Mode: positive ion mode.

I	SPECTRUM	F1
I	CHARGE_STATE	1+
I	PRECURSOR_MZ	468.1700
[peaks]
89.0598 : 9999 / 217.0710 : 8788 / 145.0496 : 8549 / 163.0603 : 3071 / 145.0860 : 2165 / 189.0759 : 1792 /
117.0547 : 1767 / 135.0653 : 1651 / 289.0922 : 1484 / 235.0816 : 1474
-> By mass alone: 163.0603 C6H11O5+, 145.0860 C7H13O3+, 145.0496 C6H9O4+, 135.0653 C5H11O4+, 117.0547 C5H9O3+, 89.0598 C4H9O2+. Often a marker: 163.0603 (hexose oxonium), 89.0598 (polyethylene glycol unit); isomers are possible. Candidate ion formulas, none certain: C18H30NO13+ (score 0.43, explains 98%). tR 546 s.

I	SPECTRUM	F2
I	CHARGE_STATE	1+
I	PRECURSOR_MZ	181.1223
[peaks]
181.1223 : 9999 <precursor> / 135.1169 : 1865 <C10H15+ loss of CH2O2> / 163.1118 : 1485 <C11H15O+ loss of H2O> / 107.0856 : 857 <C8H11+ loss of C3H6O2> / 121.1012 : 525 <C9H13+ loss of C2H4O2> / 98.9754 : 514 /
116.9859 : 492 / 95.0856 : 461 <C7H11+ loss of C4H6O2> / 145.1013 : 442 <C11H13+ loss of 2 H2O> / 134.9965 : 347
-> [M+H]+ of C11H16O2, probably Dihydroactinidiolide, CC1(C)CCCC2(C)OC(=O)C=C12. Estimated probability 0.82. tR 575 s.
Chance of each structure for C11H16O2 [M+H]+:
  Dihydroactinidiolide, CC1(C)CCCC2(C)OC(=O)C=C12 82%
  not listed 18%

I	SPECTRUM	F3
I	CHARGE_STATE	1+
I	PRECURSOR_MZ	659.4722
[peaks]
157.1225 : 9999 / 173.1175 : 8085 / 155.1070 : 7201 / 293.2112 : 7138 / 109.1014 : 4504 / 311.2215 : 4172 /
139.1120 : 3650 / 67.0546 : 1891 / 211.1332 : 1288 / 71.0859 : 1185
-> By mass alone: 173.1175 C9H17O3+, 157.1225 C9H17O2+, 155.1070 C9H15O2+, 139.1120 C9H15O+, 109.1014 C8H13+, 71.0859 C5H11+, 67.0546 C5H7+. Candidate ion formulas, none certain: C36H67O10+ (score 0.50, explains 100%). tR 589 s.

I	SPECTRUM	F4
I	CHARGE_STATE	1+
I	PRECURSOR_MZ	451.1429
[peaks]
89.0599 : 9999 <C4H9O2+> / 145.0497 : 7699 <C6H9O4+> / 217.0710 : 6630 <C9H13O6+> / 163.0603 : 2939 <C6H11O5+> / 145.0861 : 2289 <C7H13O3+> / 117.0547 : 2187 <C5H9O3+> /
91.0391 : 2023 <C3H7O3+> / 135.0653 : 1765 <C5H11O4+> / 189.0759 : 1424 <C8H13O5+> / 235.0813 : 868 <C9H15O7+>
-> Best ion formula, uncertain: C18H27O13+. This ion alone may not settle the call. Estimated probability 0.60. tR 545 s.

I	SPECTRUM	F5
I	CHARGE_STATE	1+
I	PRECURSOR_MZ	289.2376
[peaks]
217.1954 : 9999 <C16H25+ loss of H8O4> / 69.0703 : 9320 <C5H9+> / 97.1013 : 9281 <C7H13+> / 235.2060 : 8075 <C16H27O+ loss of 3 H2O> / 83.0857 : 8027 <C6H11+> / 95.0856 : 7695 <C7H11+> /
81.0701 : 7504 <C6H9+> / 253.2164 : 7040 <C16H29O2+ loss of 2 H2O> / 121.1012 : 6747 <C9H13+> / 135.1169 : 6352 <C10H15+>
-> Ion C16H33O4+, likely [M+H]+ of C16H32O4; structure open. Estimated probability 1.00. tR 569 s.
Chance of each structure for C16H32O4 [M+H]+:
  10,16-dihydroxyhexadecanoic acid, O=C(O)CCCCCCCCC(O)CCCCCCO 13%
  9,16-dihydroxy-palmitic acid, O=C(O)CCCCCCCC(O)CCCCCCCO 5%
  11,16-dihydroxyhexadecanoic acid, O=C(O)CCCCCCCCCC(O)CCCCCO 3%
  not listed 79%

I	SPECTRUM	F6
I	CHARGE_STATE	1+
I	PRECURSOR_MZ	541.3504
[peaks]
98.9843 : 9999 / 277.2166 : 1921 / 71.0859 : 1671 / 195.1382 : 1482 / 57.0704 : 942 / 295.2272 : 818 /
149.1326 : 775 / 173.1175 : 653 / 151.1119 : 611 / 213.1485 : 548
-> By mass alone: 173.1175 C9H17O3+, 151.1119 C10H15O+, 149.1326 C11H17+, 71.0859 C5H11+, 57.0704 C4H9+. Candidate ion formulas, none certain: C26H54O9P+ (score 0.26, explains 100%); C31H50NaO6+ (score 0.10, explains 100%). tR 552 s.

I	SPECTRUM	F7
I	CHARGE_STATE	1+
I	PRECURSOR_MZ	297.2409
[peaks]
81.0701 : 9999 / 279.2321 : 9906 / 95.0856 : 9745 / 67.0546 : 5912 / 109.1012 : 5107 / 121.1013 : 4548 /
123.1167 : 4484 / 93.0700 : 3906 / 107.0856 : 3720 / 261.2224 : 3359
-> By mass alone: 123.1167 C9H15+, 121.1013 C9H13+, 109.1012 C8H13+, 107.0856 C8H11+, 95.0856 C7H11+, 93.0700 C7H9+, 81.0701 C6H9+, 67.0546 C5H7+. tR 574 s.

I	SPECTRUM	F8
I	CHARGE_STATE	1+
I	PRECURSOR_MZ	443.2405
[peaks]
98.9843 : 9999 <H4O4P+> / 173.0210 : 2988 <C3H10O6P+> / 235.2064 : 2705 <C16H27O+> / 155.0106 : 2531 <C3H8O5P+> / 81.0702 : 2148 <C6H9+> / 407.2193 : 2125 <C19H36O7P+ loss of 2 H2O> /
95.0856 : 1870 <C7H11+> / 121.1013 : 1648 <C9H13+> / 109.1014 : 1542 <C8H13+> / 135.1169 : 1514 <C10H15+>
-> Ion C19H40O9P+, likely [M+H]+ of C19H39O9P; structure open. Estimated probability 0.88. tR 555 s.

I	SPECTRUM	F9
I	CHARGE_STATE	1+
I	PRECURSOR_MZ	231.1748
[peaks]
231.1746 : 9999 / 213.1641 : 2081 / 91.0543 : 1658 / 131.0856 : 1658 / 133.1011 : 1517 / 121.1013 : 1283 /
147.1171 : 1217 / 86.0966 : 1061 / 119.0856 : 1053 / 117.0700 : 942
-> Losses from the precursor: H2O to 213.1641. By mass alone: 147.1171 C11H15+, 133.1011 C10H13+, 131.0856 C10H11+, 121.1013 C9H13+, 119.0856 C9H11+, 117.0700 C9H9+, 91.0543 C7H7+. Often a marker: 91.0543 (benzyl or tropylium); isomers are possible. tR 561 s.

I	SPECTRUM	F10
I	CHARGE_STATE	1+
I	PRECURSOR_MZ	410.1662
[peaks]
89.0599 : 9999 <C4H9O2+> / 105.0548 : 8534 <C4H9O3+> / 145.0497 : 8149 <C6H9O4+> / 217.0710 : 6313 <C9H13O6+> / 177.0760 : 4206 <C7H13O5+> / 131.0704 : 3010 <C6H11O3+> /
249.0969 : 2368 <C10H17O7+> / 77.0599 : 1742 <C3H9O2+> / 203.0915 : 1445 <C9H15O5+> / 321.1172 : 848 <C13H21O9+ loss of C3H7NO2>
-> Ion C16H28NO11+, likely [M+NH4]+ of C16H24O11; structure open. Likely class: Carboxylic acids and derivatives. Estimated probability 0.82. tR 576 s.
Chance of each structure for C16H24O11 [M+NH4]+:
  COC(=O)C(C)OC(=O)C(C)OC(=O)C(C)OC(=O)C(C)OC(=O)C(C)O (in silico) 10%
  CC(C=O)OC(=O)C(C)OC(=O)OCCCOC(=O)C(C)OC(=O)C(C)O 3%
  not listed 87%

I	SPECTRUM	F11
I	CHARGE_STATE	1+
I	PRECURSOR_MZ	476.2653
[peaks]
119.0856 : 9999 <C9H11+> / 135.0805 : 4751 <C9H11O+> / 117.0699 : 2505 <C9H9+> / 151.0757 : 1160 <C9H11O2+> / 133.0649 : 1127 <C9H9O+> / 129.0546 : 830 <C6H9O3+> /
69.0338 : 769 <C4H5O+> / 251.1426 : 463 <C18H19O+> / 267.1385 : 453 <C18H19O2+>
-> Best ion formula, uncertain: C26H38NO7+. Estimated probability 0.61. tR 570 s.

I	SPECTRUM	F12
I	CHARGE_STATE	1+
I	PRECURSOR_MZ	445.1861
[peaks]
119.0856 : 9999 <C9H11+> / 149.0598 : 1481 <C9H9O2+> / 69.0339 : 1356 <C4H5O+> / 135.0805 : 791 <C9H11O+> / 133.0649 : 779 <C9H9O+> / 147.0652 : 717 <C6H11O4+> /
165.0548 : 476 <C9H9O3+> / 129.0546 : 438 <C6H9O3+>
-> Ion C24H29O8+, likely [M+H]+ of C24H28O8; structure open. Estimated probability 0.75. tR 582 s.

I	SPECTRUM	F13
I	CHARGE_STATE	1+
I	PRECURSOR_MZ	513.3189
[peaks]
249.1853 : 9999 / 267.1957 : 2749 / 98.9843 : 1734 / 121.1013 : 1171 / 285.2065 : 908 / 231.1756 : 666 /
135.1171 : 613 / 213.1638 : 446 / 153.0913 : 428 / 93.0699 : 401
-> By mass alone: 135.1171 C10H15+, 121.1013 C9H13+. Candidate ion formulas, none certain: C29H46NaO6+ (score 0.14, explains 93%). tR 563 s.

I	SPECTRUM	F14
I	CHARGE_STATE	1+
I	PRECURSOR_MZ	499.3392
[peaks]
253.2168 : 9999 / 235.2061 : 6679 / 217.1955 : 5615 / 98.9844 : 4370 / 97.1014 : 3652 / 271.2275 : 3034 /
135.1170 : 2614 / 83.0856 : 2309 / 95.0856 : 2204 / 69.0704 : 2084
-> By mass alone: 135.1170 C10H15+, 97.1014 C7H13+, 95.0856 C7H11+, 83.0856 C6H11+, 69.0704 C5H9+. Candidate ion formulas, none certain: C26H47N2O7+ (score 0.32, explains 93%); C24H52O8P+ (score 0.11, explains 100%). tR 573 s.

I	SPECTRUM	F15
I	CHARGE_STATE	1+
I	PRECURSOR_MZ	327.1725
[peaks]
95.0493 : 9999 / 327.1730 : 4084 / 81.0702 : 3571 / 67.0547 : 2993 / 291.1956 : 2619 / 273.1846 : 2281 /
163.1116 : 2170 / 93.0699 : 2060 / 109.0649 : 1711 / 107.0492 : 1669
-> Candidate ion formulas, none certain: C17H28O4P+ (score 0.58, explains 85%); C18H28ClO3+ (score 0.09, explains 96%). The first would be C17H27O4P as [M+H]+. Under C17H28O4P+: fragment formulas: 163.1116 C11H15O+, 109.0649 C7H9O+, 107.0492 C7H7O+, 95.0493 C6H7O+, 93.0699 C7H9+, 81.0702 C6H9+, 67.0547 C5H7+. tR 582 s.

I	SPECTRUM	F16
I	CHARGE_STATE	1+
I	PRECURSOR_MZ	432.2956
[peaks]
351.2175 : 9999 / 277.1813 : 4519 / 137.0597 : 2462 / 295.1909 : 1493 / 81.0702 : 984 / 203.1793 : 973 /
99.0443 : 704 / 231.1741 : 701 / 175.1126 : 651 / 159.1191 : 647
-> By mass alone: 99.0443 C5H7O2+, 81.0702 C6H9+. tR 587 s.

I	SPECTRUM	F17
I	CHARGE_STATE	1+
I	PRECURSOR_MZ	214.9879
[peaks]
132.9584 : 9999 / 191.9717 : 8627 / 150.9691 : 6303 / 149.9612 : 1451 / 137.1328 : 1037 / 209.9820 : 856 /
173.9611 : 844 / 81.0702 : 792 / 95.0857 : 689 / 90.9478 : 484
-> Reads as inorganic or metal-containing ion. Estimated probability 0.80. tR 542 s.

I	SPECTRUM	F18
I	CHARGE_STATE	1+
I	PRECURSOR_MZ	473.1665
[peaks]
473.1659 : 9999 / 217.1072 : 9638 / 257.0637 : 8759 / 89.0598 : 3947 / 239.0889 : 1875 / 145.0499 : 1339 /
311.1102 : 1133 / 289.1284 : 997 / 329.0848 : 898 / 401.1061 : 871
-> By mass alone: 145.0499 C6H9O4+, 89.0598 C4H9O2+. Often a marker: 89.0598 (polyethylene glycol unit); isomers are possible. tR 539 s.

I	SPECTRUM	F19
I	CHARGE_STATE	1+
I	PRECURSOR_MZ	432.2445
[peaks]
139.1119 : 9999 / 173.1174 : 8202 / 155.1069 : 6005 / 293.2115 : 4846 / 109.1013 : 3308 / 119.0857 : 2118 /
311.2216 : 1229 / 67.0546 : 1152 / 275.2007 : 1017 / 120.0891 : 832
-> By mass alone: 173.1174 C9H17O3+, 155.1069 C9H15O2+, 139.1119 C9H15O+, 119.0857 C9H11+, 109.1013 C8H13+, 67.0546 C5H7+. tR 559 s.

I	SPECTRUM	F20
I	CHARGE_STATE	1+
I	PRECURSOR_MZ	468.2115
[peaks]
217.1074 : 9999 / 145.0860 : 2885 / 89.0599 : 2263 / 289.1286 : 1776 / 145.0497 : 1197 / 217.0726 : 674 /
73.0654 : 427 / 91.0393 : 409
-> By mass alone: 145.0860 C7H13O3+, 145.0497 C6H9O4+, 89.0599 C4H9O2+. Often a marker: 89.0599 (polyethylene glycol unit); isomers are possible. tR 539 s.

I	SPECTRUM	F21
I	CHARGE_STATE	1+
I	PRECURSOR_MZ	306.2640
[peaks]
253.2164 : 9999 <C16H29O2+ loss of 2 H2O + NH3> / 235.2059 : 7182 <C16H27O+ loss of H9NO3> / 217.1953 : 6562 <C16H25+ loss of H11NO4> / 97.1013 : 4555 <C7H13+> / 135.1169 : 3711 <C10H15+> / 83.0858 : 3613 <C6H11+> /
69.0702 : 3547 <C5H9+> / 121.1013 : 3049 <C9H13+> / 95.0856 : 3039 <C7H11+> / 81.0701 : 2878 <C6H9+>
-> [M+NH4]+ of C16H32O4; a weak lead is 8,16-dihydroxyhexadecanoic acid, O=C(O)CCCCCCC(O)CCCCCCCCO or something close to it. Likely class: Fatty Acyls. Estimated probability 0.51. tR 572 s.

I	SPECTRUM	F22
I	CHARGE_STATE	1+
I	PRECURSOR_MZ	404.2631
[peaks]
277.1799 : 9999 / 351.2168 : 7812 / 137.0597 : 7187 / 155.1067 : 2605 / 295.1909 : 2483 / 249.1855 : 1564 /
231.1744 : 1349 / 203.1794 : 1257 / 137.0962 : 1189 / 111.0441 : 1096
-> By mass alone: 155.1067 C9H15O2+, 137.0962 C9H13O+, 111.0441 C6H7O2+. Candidate ion formulas, none certain: C20H38NO7+ (score 0.18, explains 85%). tR 590 s.

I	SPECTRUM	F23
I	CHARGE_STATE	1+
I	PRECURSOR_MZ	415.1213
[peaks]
415.1213 : 9999 <precursor> / 97.1011 : 1117 <C7H13+> / 125.0960 : 1066 <C8H13O+> / 227.1281 : 705 <C12H19O4+> / 343.0995 : 492 <C13H20NaO9+ loss of C3H4O2> / 119.0857 : 485 <C9H11+> /
76.0396 : 444 / 67.0548 : 425 <C5H7+> / 189.1115 : 412 <C9H17O4+> / 81.0697 : 411 <C6H9+>
-> Ion C16H24NaO11+, likely [M+Na]+ of C16H24O11; structure open. This ion alone may not settle the call. Estimated probability 0.76. tR 576 s.

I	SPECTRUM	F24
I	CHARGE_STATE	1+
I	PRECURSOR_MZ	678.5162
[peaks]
173.1175 : 9999 <C9H17O3+> / 195.1382 : 8202 <C12H19O2+> / 155.1068 : 6518 <C9H15O2+> / 213.1487 : 6020 <C12H21O3+> / 277.2165 : 5117 <C18H29O2+> / 295.2272 : 5092 <C18H31O3+> /
149.1327 : 2340 <C11H17+> / 109.1013 : 1870 <C8H13+> / 189.1122 : 1859 <C9H17O4+> / 67.0547 : 1462 <C5H7+>
-> Ion C36H72NO10+, likely [M+NH4]+ of C36H68O10; structure open. Estimated probability 0.75. tR 551 s.

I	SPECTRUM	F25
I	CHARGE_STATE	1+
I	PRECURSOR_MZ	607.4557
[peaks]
277.2166 : 9999 <C18H29O2+> / 295.2270 : 4316 <C18H31O3+> / 81.0701 : 3205 <C6H9+> / 151.1120 : 2751 <C10H15O+> / 95.0857 : 2705 <C7H11+> / 67.0546 : 2680 <C5H7+> /
93.0700 : 2588 <C7H9+> / 71.0860 : 2522 <C5H11+> / 161.1326 : 2156 <C12H17+> / 97.1012 : 2052 <C7H13+>
-> Best ion formula, uncertain: C36H63O7+. This ion alone may not settle the call. Estimated probability 0.81. tR 552 s.

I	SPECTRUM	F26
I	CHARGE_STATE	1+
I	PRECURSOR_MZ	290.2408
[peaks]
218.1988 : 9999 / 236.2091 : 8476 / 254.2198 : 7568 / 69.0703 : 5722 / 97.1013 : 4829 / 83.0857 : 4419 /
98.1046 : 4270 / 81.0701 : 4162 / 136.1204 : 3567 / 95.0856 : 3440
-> Losses from the precursor: 2 H2O to 254.2198, 3 H2O to 236.2091. By mass alone: 83.0857 C6H11+, 81.0701 C6H9+, 69.0703 C5H9+. tR 575 s.

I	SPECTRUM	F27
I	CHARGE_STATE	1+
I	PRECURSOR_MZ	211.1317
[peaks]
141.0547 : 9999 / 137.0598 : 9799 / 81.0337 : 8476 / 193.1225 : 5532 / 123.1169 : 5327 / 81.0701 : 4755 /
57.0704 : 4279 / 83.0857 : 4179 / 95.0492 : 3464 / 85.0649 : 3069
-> By mass alone: 141.0547 C7H9O3+, 123.1169 C9H15+, 95.0492 C6H7O+, 85.0649 C5H9O+, 83.0857 C6H11+, 81.0701 C6H9+, 81.0337 C5H5O+, 57.0704 C4H9+. tR 558 s.

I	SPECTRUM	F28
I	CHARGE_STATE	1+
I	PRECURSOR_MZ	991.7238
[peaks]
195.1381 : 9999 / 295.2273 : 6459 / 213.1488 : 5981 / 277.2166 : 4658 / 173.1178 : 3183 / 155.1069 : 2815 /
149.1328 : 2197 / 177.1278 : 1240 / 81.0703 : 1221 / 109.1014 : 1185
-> By mass alone: 173.1178 C9H17O3+, 155.1069 C9H15O2+, 149.1328 C11H17+, 109.1014 C8H13+, 81.0703 C6H9+. tR 552 s.

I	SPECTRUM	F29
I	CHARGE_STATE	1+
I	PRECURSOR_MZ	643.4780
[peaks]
277.2165 : 9999 <C18H29O2+> / 195.1380 : 9364 <C12H19O2+> / 295.2270 : 7548 <C18H31O3+> / 173.1175 : 5595 <C9H17O3+> / 155.1068 : 4912 <C9H15O2+> / 213.1486 : 4848 <C12H21O3+> /
149.1327 : 3928 <C11H17+> / 81.0701 : 3774 <C6H9+> / 109.1013 : 3203 <C8H13+> / 67.0546 : 2605 <C5H7+>
-> Best ion formula, uncertain: C36H67O9+. This ion alone may not settle the call. Estimated probability 0.89. tR 551 s.

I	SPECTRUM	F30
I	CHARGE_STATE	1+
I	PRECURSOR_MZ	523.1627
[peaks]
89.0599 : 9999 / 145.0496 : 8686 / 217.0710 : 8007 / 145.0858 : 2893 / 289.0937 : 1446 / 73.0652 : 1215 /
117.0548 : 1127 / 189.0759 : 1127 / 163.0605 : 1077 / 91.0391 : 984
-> By mass alone: 163.0605 C6H11O5+, 145.0858 C7H13O3+, 145.0496 C6H9O4+, 117.0548 C5H9O3+, 91.0391 C3H7O3+, 89.0599 C4H9O2+, 73.0652 C4H9O+. Often a marker: 89.0599 (polyethylene glycol unit); isomers are possible. tR 597 s.

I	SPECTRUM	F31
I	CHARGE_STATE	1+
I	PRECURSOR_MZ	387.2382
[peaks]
137.0598 : 9999 <C8H9O2+> / 277.1801 : 9818 <C17H25O3+> / 351.2167 : 5507 <C20H31O5+ loss of 2 H2O> / 295.1911 : 2971 <C17H27O4+ loss of C3H8O3> / 249.1853 : 1836 <C16H25O2+> / 231.1747 : 1747 /
111.0442 : 1586 <C6H7O2+> / 115.0867 : 1373 / 203.1795 : 1284 <C15H23+> / 81.0701 : 1054 <C6H9+>
-> Ion C20H35O7+, likely [M+H]+ of C20H34O7; structure open. Estimated probability 0.74. tR 589 s.
Chance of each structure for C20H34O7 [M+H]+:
  CC1=C(C)C(O)(CCCCCCCCCCC(=O)OCC(O)CO)OC1=O (in silico) 15%
  not listed 85%

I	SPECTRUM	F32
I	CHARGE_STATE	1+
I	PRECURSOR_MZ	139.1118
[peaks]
56.9653 : 9999 / 83.0494 : 6459 <C5H7O+ loss of C4H8> / 139.1118 : 6327 <precursor> / 93.0700 : 2646 <C7H9+ loss of C2H6O> / 97.0649 : 2075 <C6H9O+ loss of C3H6> / 79.0545 : 2018 <C6H7+ loss of C3H8O> /
121.1013 : 1345 <C9H13+ loss of H2O> / 55.0548 : 1323 <C4H7+ loss of C5H8O> / 95.0856 : 1322 <C7H11+ loss of C2H4O> / 97.9914 : 1249
-> The ion is C9H15O+. Estimated probability 1.00. tR 597 s.

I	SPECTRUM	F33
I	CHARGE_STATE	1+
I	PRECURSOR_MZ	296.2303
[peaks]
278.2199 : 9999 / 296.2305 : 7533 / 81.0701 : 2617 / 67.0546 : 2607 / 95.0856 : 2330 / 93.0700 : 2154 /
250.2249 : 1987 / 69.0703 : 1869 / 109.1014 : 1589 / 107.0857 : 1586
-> The ion is C18H31O3+. The selected precursor is its M+1 isotope peak. tR 588 s.

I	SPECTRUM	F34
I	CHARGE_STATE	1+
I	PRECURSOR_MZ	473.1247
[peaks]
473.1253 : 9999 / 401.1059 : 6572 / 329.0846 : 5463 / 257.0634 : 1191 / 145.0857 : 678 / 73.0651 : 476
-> By mass alone: 145.0857 C7H13O3+, 73.0651 C4H9O+. Candidate ion formulas, none certain: C22H26NaO8S+ (score 0.38, explains 91%); C16H29N2O10S2+ (score 0.14, explains 97%). tR 545 s.

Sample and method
Organism or sample type: Bacteroides thetaiotaomicron
Mass spectrometer: Q Exactive
Sample metadata: strain: VPI-5482; time: 0 h; treatment: Pickles extract; method: C18 reverse phase, positive mode, Q Exactive; extract: C18 SPE, methanol-water (1:1); medium: PSB
Title: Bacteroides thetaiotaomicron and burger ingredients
